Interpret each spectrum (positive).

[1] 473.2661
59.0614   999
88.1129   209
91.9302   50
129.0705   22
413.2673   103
Tentative formulas, best first: C26H37N2O6+, score 0.13. Fragments with one fitting formula: 88.1129 C5H14N+, 59.0614 C2H7N2+. Eluted at 307 s.

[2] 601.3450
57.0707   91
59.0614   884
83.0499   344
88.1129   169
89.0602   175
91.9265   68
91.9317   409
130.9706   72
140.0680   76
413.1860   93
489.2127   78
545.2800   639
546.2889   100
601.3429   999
Fragments with one fitting formula: 89.0602 C4H9O2+, 88.1129 C5H14N+, 59.0614 C2H7N2+, 57.0707 C4H9+. Possible markers: 89.0602 (polyethylene glycol unit). Eluted at 308 s.

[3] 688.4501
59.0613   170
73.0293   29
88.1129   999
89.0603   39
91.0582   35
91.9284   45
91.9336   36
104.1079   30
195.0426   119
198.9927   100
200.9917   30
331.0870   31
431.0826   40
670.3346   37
Fragments with one fitting formula: 88.1129 C5H14N+, 59.0613 C2H7N2+. Eluted at 308 s.

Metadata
Species: Homo sapiens
Acquired on: Q-Exactive
Preparation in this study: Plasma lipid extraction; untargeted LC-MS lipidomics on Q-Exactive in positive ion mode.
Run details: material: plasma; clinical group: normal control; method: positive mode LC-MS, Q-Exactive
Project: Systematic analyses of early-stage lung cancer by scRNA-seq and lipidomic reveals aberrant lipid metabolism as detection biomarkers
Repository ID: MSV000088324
